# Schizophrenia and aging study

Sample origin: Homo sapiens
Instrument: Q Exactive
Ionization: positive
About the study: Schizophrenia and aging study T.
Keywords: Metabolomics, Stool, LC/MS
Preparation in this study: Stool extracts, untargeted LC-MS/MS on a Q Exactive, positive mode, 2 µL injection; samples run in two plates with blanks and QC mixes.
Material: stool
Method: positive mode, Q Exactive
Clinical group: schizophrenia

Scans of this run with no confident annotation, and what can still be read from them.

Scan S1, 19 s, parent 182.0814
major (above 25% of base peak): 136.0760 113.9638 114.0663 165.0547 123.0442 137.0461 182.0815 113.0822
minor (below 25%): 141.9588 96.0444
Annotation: C9H11NO3, seen as [M+H]+; assigned to Tyrosine, NC(Cc1ccc(O)cc1)C(=O)O.

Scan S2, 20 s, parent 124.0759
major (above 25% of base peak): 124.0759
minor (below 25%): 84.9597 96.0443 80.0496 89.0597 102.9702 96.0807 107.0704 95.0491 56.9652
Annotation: Ion formula C7H10NO+; adduct and structure open. This scan alone may not settle the call.

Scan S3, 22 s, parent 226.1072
major (above 25% of base peak): 84.0809 [C5H10N+] 226.1075 [precursor]
minor (below 25%): 167.0703 [C9H11O3+] 113.0822 96.0444 [C5H6NO+] 70.0654 [C4H8N+] 209.0924 208.0971 [C11H14NO3+] 182.0676 180.1021 [C10H14NO2+]
Annotation: Likely formula C11H15NO4 ([M+H]+, ion C11H16NO4+).

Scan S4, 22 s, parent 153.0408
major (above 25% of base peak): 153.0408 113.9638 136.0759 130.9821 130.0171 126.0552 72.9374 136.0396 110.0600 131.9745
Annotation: Likely formula C5H4N4O2 ([M+H]+, ion C5H5N4O2+).

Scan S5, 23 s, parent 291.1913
major (above 25% of base peak): 237.1596 [C13H21N2O2+] 159.0276
minor (below 25%): 164.1070 [C10H14NO+] 238.1632 86.0965 [C5H12N+] 84.0809 [C5H10N+] 291.1909 [precursor] 142.1228 [C8H16NO+] 128.1071 [C7H14NO+] 178.1228 [C11H16NO+]
Annotation: Ion formula probably C13H27N2O5+.
Structure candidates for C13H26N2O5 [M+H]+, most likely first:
- CCC(=O)NCCCCCNCC(=O)C(O)C(O)CO (in silico) (0.13)
- not listed (0.87)

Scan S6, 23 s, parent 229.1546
major (above 25% of base peak): 229.1546 [precursor]
minor (below 25%): 142.0865 [C7H12NO2+] 70.0654 [C4H8N+] 193.0976 211.1078 81.0336 [C5H5O+] 113.0823 60.0812 [C3H10N+] 175.0867 163.0863 [C9H11N2O+]
Annotation: Ion formula C11H21N2O3+; adduct and structure open. This scan alone may not settle the call.

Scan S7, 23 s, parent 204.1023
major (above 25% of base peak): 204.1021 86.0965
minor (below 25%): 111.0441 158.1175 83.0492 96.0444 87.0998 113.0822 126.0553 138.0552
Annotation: Ion formula probably C12H14NO2+.

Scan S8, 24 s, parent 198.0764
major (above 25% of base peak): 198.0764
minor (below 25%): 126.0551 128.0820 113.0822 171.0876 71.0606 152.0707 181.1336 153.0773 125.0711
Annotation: Ion formula probably C9H12NO4+. This scan alone may not settle the call.

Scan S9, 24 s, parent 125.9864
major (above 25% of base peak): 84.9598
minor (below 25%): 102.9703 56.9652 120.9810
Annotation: Probably not a sample metabolite as such: calcium adduct ion, CaC3H4NO2+.

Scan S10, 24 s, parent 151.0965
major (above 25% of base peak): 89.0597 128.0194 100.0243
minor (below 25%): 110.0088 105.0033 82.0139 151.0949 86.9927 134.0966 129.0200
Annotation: [M+H]+ of C6H14O4; a weak lead is Triethylene glycol, OCCOCCOCCO or something close to it. Much of the strong signal is not assigned to this ion.

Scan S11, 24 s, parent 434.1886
major (above 25% of base peak): 434.1887 [precursor] 169.0973 [C8H13N2O2+]
minor (below 25%): 72.0811 [C4H10N+] 201.0693 127.0868 [C6H11N2O+] 84.0808 [C5H10N+] 323.1568 [C12H27N4O2S2+] 70.0654 [C4H8N+] 112.1122 [C7H14N+] 235.0570
Annotation: Ion formula probably C17H32N5O4S2+.

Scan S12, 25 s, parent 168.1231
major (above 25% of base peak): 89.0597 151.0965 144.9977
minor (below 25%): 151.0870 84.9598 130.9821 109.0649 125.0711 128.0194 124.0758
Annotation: [M+NH4]+ of C6H14O4; best candidate, uncertain: Triethylene glycol, OCCOCCOCCO.

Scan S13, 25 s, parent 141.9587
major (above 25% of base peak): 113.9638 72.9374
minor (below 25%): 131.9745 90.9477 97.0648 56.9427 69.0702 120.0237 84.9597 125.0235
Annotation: Likely inorganic or metal-containing ion.

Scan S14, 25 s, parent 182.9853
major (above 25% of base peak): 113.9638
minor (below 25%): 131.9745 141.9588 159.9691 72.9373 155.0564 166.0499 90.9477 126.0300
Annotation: Likely inorganic or metal-containing ion.

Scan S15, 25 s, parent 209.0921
major (above 25% of base peak): 209.0922 [precursor]
minor (below 25%): 139.0504 [C6H7N2O2+] 71.0494 [C4H7O+] 97.0648 [C6H9O+] 124.0395 [C6H6NO2+] 191.0817 [C10H11N2O2+] 149.0598 [C9H9O2+] 86.0964 187.9170 192.1021
Annotation: [M+H]+ of C10H12N2O3; a weak lead is 2-(butanoylamino)pyridine-3-carboxylic acid, CCCC(=O)Nc1ncccc1C(=O)O or something close to it.
Structure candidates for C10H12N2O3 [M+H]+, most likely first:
- 2-(butanoylamino)pyridine-3-carboxylic acid, CCCC(=O)Nc1ncccc1C(=O)O (0.35)
- O=C(C=Cc1c[nH]cn1)OCC=CCO (in silico) (0.03)
- not listed (0.62)

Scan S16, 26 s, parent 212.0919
major (above 25% of base peak): 126.0551 [C6H8NO2+] 87.0441 [C4H7O2+] 212.0918 [precursor]
minor (below 25%): 195.0768 125.0711 127.0585 193.9303 84.0445 [C4H6NO+] 153.0657
Annotation: Likely formula C10H13NO4 ([M+H]+, ion C10H14NO4+).

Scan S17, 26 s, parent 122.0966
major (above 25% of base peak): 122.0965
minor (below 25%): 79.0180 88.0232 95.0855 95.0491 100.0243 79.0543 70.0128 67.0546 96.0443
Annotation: Ion formula C8H12N+; adduct and structure open. This scan alone may not settle the call.

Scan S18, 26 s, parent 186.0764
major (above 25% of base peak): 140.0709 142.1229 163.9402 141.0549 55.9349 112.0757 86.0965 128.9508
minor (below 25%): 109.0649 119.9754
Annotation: Ion formula probably C8H12NO4+.

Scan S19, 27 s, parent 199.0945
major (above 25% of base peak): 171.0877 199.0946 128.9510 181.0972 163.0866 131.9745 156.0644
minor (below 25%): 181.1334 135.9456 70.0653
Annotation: Small ions: 171.0877 C6H11N4O2+, 70.0653 C4H8N+.

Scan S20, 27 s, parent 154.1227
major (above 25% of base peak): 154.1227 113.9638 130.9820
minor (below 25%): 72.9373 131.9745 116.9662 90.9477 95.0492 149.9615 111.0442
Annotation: Likely inorganic or metal-containing ion. This scan alone may not settle the call.

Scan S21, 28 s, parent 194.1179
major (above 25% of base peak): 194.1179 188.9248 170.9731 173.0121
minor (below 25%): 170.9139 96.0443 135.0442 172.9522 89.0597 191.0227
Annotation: Ion formula probably C11H16NO2+. This scan alone may not settle the call.

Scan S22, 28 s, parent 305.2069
major (above 25% of base peak): 251.1753 [C14H23N2O2+]
minor (below 25%): 178.1228 [C11H16NO+] 86.0965 [C5H12N+] 252.1791 84.0809 [C5H10N+] 142.1228 [C8H16NO+] 156.0767 159.1491 [C8H19N2O+] 151.0755 [C9H11O2+] 95.0492 [C6H7O+]
Annotation: Ion formula probably C14H29N2O5+.

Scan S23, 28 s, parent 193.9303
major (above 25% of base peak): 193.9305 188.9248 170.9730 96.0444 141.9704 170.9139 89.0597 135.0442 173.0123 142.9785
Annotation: Likely inorganic or metal-containing ion.

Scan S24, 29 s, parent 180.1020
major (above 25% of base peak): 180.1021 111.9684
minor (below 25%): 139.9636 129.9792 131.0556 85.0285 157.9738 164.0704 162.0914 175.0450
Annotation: Ion formula probably C10H14NO2+.

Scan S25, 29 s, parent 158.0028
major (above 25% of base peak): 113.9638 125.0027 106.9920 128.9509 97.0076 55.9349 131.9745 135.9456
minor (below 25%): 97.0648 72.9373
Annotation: Likely inorganic or metal-containing ion.

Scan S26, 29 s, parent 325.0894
major (above 25% of base peak): 325.0891 [precursor]
minor (below 25%): 145.0496 [C6H9O4+] 99.0441 [C5H7O2+] 84.0809 [C5H10N+] 130.1091 97.0285 [C5H5O2+] 70.0654 [C4H8N+] 181.0967 [C9H13N2O2+] 116.0706 [C5H10NO2+] 136.0756 [C8H10NO+]
Annotation: Ion formula probably C11H21N2O5S2+. This scan alone may not settle the call.

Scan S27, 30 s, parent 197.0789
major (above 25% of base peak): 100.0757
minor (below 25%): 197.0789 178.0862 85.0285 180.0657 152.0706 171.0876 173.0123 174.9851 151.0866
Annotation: Ion formula probably C8H14NaO4+. This ion alone may not settle the call. Much of the strong signal is not assigned to this ion.

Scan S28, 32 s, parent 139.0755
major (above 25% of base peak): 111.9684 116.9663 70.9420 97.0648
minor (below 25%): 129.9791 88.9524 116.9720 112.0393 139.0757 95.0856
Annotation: Ion formula probably C8H11O2+. This ion alone may not settle the call. Much of the strong signal is not assigned to this ion.

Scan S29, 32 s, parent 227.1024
major (above 25% of base peak): 70.0654 [C4H8N+] 209.0923 [C10H13N2O3+] 181.0973 [C9H13N2O2+] 116.0708 [C5H10NO2+] 84.0445 [C4H6NO+] 227.1026 [precursor]
minor (below 25%): 209.1288 191.1182 210.0956 84.0809 [C5H10N+]
Annotation: Likely Cyclo(Pro-Glu), O=C(O)CCC1NC(=O)C2CCCN2C1=O or a close isomer (C10H14N2O4, [M+H]+).
Structure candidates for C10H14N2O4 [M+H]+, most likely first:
- Cyclo(Pro-Glu), O=C(O)CCC1NC(=O)C2CCCN2C1=O (0.72)
- not listed (0.28)

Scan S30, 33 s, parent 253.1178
major (above 25% of base peak): 253.1179 [precursor] 139.0504 [C6H7N2O2+]
minor (below 25%): 97.0650 [C6H9O+] 236.0921 [C12H14NO4+] 207.0880 236.1144 87.0442 [C4H7O2+] 84.0809 [C5H10N+] 137.0463 [C7H7NO2+•] 211.9415
Annotation: Likely formula C12H16N2O4 ([M+H]+, ion C12H17N2O4+).

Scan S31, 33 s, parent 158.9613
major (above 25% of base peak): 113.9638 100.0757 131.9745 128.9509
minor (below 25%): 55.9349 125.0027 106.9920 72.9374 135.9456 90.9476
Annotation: Likely inorganic or metal-containing ion.

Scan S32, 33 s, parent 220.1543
major (above 25% of base peak): 90.0549 [C3H8NO2+] 202.1077
minor (below 25%): 184.0972 124.0395 60.0448 [C2H6NO+] 132.1022 [C6H14NO2+] 116.0343 [C4H6NO3+] 176.1183 95.0604 86.0965 [C5H12N+]
Annotation: Likely formula C10H21NO4 ([M+H]+, ion C10H22NO4+).

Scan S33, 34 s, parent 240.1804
major (above 25% of base peak): 195.1230 [C8H19O5+] 89.0597 [C4H9O2+] 133.0861 196.0833
minor (below 25%): 193.9303 113.0823 177.1121 [C8H17O4+] 142.9483 171.0876 188.9247
Annotation: [M+NH4]+ of C10H22O5; best candidate, uncertain: 3,6,9,12-Tetraoxatetradecan-1-ol, CCOCCOCCOCCOCCO. This scan alone may not settle the call.
Structure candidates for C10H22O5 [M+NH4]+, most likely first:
- 3,6,9,12-Tetraoxatetradecan-1-ol, CCOCCOCCOCCOCCO (0.55)
- not listed (0.45)

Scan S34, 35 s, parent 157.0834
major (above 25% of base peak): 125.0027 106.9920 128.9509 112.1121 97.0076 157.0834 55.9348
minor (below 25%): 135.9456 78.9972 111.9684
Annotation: Ion formula probably C6H14NaO3+. The call may need more than this one scan. Much of the strong signal is not assigned to this ion.
